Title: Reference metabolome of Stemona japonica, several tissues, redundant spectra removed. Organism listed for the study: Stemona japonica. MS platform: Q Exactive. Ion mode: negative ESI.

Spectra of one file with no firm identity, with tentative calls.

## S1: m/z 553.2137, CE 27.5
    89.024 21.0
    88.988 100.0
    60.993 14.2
Formula candidates: C23H37O15- (91% of fragment height); C36H29N2O4- (96% of fragment height). Under C23H37O15-: peaks explained: 89.024 C3H5O3-, 88.988 C2HO4-, 60.993 CHO3-.

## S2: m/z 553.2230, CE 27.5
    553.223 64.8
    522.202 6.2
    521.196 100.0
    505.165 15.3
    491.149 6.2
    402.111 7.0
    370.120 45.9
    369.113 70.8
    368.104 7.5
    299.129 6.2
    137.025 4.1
Mass differences fit CH4O to 521.196. Formula candidates: C34H33O7- (88% of fragment height); C26H37N2O9S- (93% of fragment height). The first would be C34H34O7 as [M-H]-. Under C34H33O7-: peaks explained: 521.196 C33H29O6-, 505.165 C32H25O6-, 491.149 C31H23O6-, 369.113 C24H17O4-, 299.129 C18H19O4-, 137.025 C7H5O3-.

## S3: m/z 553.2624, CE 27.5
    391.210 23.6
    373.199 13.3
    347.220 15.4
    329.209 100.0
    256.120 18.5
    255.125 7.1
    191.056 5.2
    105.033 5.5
Mass differences fit C6H10O5 to 391.210, C6H12O6 to 373.199.

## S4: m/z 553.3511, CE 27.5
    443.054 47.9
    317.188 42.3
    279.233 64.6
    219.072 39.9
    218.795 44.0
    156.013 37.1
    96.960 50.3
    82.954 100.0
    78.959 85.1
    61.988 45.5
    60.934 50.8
Tentative composition C27H54O9P-. Much of the strong signal is not assigned to this ion.

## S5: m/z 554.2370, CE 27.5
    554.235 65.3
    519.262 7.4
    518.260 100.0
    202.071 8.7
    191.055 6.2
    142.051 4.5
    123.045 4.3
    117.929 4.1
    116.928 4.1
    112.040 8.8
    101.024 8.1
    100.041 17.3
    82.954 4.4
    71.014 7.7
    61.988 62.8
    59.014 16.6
Mass differences fit HCl to 518.260. Fragments with one fitting formula: 112.040 C5H6NO2-, 101.024 C4H5O3-, 100.041 C4H6NO2-, 71.014 C3H3O2-, 59.014 C2H3O2-.

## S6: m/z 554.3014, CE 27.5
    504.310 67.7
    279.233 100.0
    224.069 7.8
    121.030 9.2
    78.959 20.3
Probably LPC 18:2, C26H50NO7P, as [M+Cl]-.
Peaks: m/z 121.030 C7H5O2-; m/z 224.069 C7H15NO5P-; m/z 279.233 C18H31O2-

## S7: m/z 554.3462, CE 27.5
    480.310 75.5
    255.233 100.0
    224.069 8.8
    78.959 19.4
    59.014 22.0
Probably LPC 16:0, C24H50NO7P, as [M+CH3COO]-.
Peaks: m/z 59.014 C2H3O2-; m/z 78.959 O3P-; m/z 224.069 C7H15NO5P-; m/z 255.233 C16H31O2-; m/z 480.310 C23H47NO7P- (loss of C3H6O2)

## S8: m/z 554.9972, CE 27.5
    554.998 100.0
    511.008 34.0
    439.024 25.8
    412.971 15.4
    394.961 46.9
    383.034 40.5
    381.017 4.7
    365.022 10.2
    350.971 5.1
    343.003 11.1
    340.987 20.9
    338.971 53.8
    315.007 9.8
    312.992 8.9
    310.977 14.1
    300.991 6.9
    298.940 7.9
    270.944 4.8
Mass differences fit CO2 to 511.008.

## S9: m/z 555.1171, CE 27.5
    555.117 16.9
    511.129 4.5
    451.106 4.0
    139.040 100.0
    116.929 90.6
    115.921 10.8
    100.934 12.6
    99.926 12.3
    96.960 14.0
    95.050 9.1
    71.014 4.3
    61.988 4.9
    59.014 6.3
Fragments with one fitting formula: 139.040 C7H7O3-, 95.050 C6H7O-, 59.014 C2H3O2-.

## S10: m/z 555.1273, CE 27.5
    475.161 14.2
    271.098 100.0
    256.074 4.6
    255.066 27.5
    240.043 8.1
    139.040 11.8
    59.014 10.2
Tentative composition C25H28ClO12-.
Peaks: m/z 59.014 C2H3O2-; m/z 139.040 C7H7O3-; m/z 255.066 C15H11O4-; m/z 271.098 C16H15O4-; m/z 475.161 C24H27O10- (loss of CHClO2)

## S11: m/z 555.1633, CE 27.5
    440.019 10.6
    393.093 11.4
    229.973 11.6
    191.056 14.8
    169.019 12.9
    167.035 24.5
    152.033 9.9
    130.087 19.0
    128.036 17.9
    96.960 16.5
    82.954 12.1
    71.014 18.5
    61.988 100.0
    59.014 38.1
Fragments with one fitting formula: 130.087 C6H12NO2-, 128.036 C5H6NO3-, 71.014 C3H3O2-, 59.014 C2H3O2-.

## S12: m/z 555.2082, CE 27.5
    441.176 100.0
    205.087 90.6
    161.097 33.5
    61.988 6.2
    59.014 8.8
Tentative composition C26H35O13-.
Peaks: m/z 59.014 C2H3O2-; m/z 161.097 C11H13O-; m/z 205.087 C12H13O3-; m/z 441.176 C21H29O10- (loss of C5H6O3)

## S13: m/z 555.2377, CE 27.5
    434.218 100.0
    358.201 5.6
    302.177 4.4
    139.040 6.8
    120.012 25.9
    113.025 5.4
Fragments with one fitting formula: 139.040 C7H7O3-, 113.025 C5H5O3-. Formula candidates: C26H39N2O9S- (97% of fragment height).

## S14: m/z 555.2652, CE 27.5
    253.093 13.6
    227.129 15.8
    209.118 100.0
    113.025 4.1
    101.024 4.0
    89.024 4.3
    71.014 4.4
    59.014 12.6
Formula candidates: C24H43O14- (94% of fragment height). The first would be C23H42O12 as [M+HCOO]-. Under C24H43O14-: peaks explained: 253.093 C9H17O8-, 227.129 C12H19O4-, 209.118 C12H17O3-, 113.025 C5H5O3-, 101.024 C4H5O3-, 89.024 C3H5O3-, 71.014 C3H3O2-, 59.014 C2H3O2-.

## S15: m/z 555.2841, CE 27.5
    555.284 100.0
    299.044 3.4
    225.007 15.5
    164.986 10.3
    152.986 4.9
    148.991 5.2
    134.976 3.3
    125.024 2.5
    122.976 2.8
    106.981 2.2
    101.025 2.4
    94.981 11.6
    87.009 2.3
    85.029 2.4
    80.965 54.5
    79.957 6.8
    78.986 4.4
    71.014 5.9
A weak lead: SQMG 16:0, C25H48O11S, [M-H]-.
Peaks: m/z 71.014 C3H3O2-; m/z 78.986 CH3O2S-; m/z 80.965 HO3S-; m/z 85.029 C4H5O2-; m/z 87.009 C3H3O3-; m/z 94.981 CH3O3S-; m/z 101.025 C4H5O3-; m/z 106.981 C2H3O3S-; m/z 122.976 C2H3O4S-; m/z 125.024 C6H5O3-; m/z 134.976 C3H3O4S-; m/z 148.991 C4H5O4S-; m/z 152.986 C3H5O5S-; m/z 164.986 C4H5O5S-; m/z 225.007 C6H9O7S-; m/z 299.044 C9H15O9S-; m/z 555.284 precursor

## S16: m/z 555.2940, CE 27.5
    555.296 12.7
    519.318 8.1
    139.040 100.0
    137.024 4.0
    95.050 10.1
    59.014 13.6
Formula candidates: C25H48O11P- (87% of fragment height). The first would be C25H49O11P as [M-H]-. Under C25H48O11P-: fragments: 139.040 C7H7O3-, 137.024 C7H5O3-, 95.050 C6H7O-, 59.014 C2H3O2-.

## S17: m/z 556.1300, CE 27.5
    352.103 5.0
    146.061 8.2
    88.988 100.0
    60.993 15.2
Formula candidates: C23H26NO15- (100% of fragment height). The first would be C23H27NO15 as [M-H]-. Under C23H26NO15-: fragment formulas: 352.103 C16H18NO8-, 146.061 C9H8NO-, 88.988 C2HO4-, 60.993 CHO3-.

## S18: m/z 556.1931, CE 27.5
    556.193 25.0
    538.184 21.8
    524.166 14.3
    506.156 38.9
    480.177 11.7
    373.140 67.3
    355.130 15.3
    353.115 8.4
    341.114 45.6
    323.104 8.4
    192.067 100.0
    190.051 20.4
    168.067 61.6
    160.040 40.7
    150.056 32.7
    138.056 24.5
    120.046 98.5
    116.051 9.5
Mass differences fit H2O to 538.184, CH4O to 524.166. Fragments with one fitting formula: 168.067 C8H10NO3-, 138.056 C7H8NO2-, 116.051 C8H6N-. Formula candidates: C27H30N3O10- (100% of fragment height).

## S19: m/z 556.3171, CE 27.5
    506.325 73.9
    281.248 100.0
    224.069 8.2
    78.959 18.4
A weak lead: LPC 18:1, C26H52NO7P, [M+Cl]-.
Peaks: m/z 281.248 C18H33O2-

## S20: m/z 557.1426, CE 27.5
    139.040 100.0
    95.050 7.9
Formula candidates: C24H30O13P- (90% of fragment height). The first would be C24H31O13P as [M-H]-. Under C24H30O13P-: fragments: 139.040 C7H7O3-, 95.050 C6H7O-.

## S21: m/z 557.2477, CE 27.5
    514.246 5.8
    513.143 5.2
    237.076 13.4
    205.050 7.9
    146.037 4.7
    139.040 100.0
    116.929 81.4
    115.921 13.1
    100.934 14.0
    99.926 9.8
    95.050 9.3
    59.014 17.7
Fragments with one fitting formula: 139.040 C7H7O3-, 95.050 C6H7O-, 59.014 C2H3O2-.

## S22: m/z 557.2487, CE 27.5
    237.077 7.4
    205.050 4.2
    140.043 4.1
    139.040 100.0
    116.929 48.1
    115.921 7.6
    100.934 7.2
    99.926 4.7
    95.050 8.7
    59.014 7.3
Fragments with one fitting formula: 139.040 C7H7O3-, 95.050 C6H7O-, 59.014 C2H3O2-.

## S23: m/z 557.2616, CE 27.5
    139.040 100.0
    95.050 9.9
Tentative composition C27H41O12-.
Peaks: m/z 95.050 C6H7O-; m/z 139.040 C7H7O3-

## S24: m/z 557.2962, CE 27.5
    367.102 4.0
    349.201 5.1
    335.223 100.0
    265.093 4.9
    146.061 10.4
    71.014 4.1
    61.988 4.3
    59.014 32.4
Likely formula C26H42O9 ([M+CH3COO]-, ion C28H45O11-).
Peaks: m/z 59.014 C2H3O2-; m/z 71.014 C3H3O2-; m/z 265.093 C10H17O8-; m/z 335.223 C20H31O4-; m/z 349.201 C20H29O5-

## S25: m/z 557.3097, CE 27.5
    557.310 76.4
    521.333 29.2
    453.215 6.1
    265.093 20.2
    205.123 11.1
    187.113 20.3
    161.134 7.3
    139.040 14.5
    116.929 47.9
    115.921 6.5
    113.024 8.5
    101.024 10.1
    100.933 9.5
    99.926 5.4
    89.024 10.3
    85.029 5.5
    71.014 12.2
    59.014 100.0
Tentative composition C26H50ClO10-.
Peaks: m/z 59.014 C2H3O2-; m/z 71.014 C3H3O2-; m/z 85.029 C4H5O2-; m/z 89.024 C3H5O3-; m/z 101.024 C4H5O3-; m/z 113.024 C5H5O3-; m/z 139.040 C7H7O3-; m/z 161.134 C12H17-; m/z 187.113 C13H15O-; m/z 205.123 C13H17O2-; m/z 265.093 C10H17O8-; m/z 521.333 C26H49O10- (loss of HCl); m/z 557.310 precursor
Possible structures for C26H50O10 [M+Cl]- (probability): polysorbate 20, CCCCCCCCCCCC(=O)OCCOCC(OCCO)C1OCC(OCCO)C1OCCO: 38%; not listed: 62%
